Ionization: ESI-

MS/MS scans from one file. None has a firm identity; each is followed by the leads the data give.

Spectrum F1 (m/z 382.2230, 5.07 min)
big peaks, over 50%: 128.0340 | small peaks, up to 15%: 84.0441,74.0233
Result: Likely formula C20H33NO6 ([M-H]-, ion C20H32NO6-).

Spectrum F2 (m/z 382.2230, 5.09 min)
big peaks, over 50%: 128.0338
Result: Likely formula C20H33NO6 ([M-H]-, ion C20H32NO6-).

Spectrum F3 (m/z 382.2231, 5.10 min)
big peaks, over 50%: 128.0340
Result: Likely formula C20H33NO6 ([M-H]-, ion C20H32NO6-).

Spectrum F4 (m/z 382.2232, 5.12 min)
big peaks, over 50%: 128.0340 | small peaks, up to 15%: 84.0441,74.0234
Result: Likely formula C20H33NO6 ([M-H]-, ion C20H32NO6-).

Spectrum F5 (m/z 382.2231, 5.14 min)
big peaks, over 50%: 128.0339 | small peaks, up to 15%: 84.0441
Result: Likely formula C20H33NO6 ([M-H]-, ion C20H32NO6-).

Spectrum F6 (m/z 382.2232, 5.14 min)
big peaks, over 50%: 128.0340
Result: Likely formula C20H33NO6 ([M-H]-, ion C20H32NO6-).

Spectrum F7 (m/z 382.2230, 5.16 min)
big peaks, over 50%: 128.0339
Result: Likely formula C20H33NO6 ([M-H]-, ion C20H32NO6-).

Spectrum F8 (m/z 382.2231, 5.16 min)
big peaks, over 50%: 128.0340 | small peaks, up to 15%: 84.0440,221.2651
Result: Likely formula C20H33NO6 ([M-H]-, ion C20H32NO6-).

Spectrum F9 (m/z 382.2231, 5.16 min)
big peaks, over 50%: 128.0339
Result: Likely formula C20H33NO6 ([M-H]-, ion C20H32NO6-).

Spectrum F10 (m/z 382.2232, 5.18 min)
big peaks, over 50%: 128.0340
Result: Likely formula C20H33NO6 ([M-H]-, ion C20H32NO6-).

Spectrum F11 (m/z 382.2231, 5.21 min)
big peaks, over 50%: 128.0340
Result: Likely formula C20H33NO6 ([M-H]-, ion C20H32NO6-).

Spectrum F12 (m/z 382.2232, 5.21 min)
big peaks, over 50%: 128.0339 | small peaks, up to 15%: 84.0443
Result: Best ion formula, uncertain: C20H32NO6-. This scan alone may not settle the call.

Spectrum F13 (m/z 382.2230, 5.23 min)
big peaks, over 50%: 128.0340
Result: Composition C20H32NO6-; not identified further. This scan alone may not settle the call.

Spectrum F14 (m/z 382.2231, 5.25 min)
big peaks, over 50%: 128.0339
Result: Likely formula C20H33NO6 ([M-H]-, ion C20H32NO6-).

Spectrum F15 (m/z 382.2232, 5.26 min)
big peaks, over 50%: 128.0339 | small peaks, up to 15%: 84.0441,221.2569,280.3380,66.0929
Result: Likely formula C20H33NO6 ([M-H]-, ion C20H32NO6-).

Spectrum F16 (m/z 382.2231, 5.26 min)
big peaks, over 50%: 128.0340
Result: Best ion formula, uncertain: C20H32NO6-.

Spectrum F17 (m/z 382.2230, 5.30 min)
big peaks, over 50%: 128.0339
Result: Likely formula C20H33NO6 ([M-H]-, ion C20H32NO6-).

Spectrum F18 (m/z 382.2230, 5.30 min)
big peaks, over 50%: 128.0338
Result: Likely formula C20H33NO6 ([M-H]-, ion C20H32NO6-).

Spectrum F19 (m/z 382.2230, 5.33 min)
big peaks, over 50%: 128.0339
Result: Likely formula C20H33NO6 ([M-H]-, ion C20H32NO6-).

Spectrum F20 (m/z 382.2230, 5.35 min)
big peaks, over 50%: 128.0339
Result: Likely formula C20H33NO6 ([M-H]-, ion C20H32NO6-).

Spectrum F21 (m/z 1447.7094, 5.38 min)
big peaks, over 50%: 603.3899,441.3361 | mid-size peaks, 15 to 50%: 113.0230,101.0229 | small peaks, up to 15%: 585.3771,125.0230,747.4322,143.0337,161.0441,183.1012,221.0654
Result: Best ion formula, uncertain: C70H111O31-. Some main peaks are unassigned, so the spectrum may be mixed.

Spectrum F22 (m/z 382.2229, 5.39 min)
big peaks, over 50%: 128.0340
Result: Best ion formula, uncertain: C20H32NO6-. This scan alone may not settle the call.

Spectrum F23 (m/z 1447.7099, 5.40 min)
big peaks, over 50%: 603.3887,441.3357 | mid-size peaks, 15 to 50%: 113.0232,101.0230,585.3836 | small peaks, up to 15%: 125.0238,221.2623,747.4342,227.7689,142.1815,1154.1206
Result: Best ion formula, uncertain: C70H111O31-.

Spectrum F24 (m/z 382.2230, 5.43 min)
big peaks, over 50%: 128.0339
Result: Likely formula C20H33NO6 ([M-H]-, ion C20H32NO6-).

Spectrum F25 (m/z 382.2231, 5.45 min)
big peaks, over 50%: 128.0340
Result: Best ion formula, uncertain: C20H32NO6-. This scan alone may not settle the call.
